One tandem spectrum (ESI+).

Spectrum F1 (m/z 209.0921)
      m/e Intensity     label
  55.0545        38   C4H7+
  70.0655        23  C4H8N+
  84.0812        37 C5H10N+
 101.0603       100 C5H9O2+
 109.0766        81 C6H9N2+
 111.0447        18 C6H7O2+
 163.0875        19 C9H11N2O+
 163.0959        34
 181.0982        37 C9H13N2O2+
 191.0828        67 C10H11N2O2+
ID: C10H13N2O3+; most likely C10H12N2O3 as [M+H]+. No structure assigned. A better scan would help confirm this. Confidence 0.77. Energy setting: 30.

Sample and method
Mass spectrometer: Thermo Orbitrap Exploris 480
Material: feces
Extract: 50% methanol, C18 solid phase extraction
Clinical group: healthy control
Sample metadata: chromatography: Reversed phase; CORTECS UPLC T3 (50 x 2.1mm, 1.6um); condition: Control
Data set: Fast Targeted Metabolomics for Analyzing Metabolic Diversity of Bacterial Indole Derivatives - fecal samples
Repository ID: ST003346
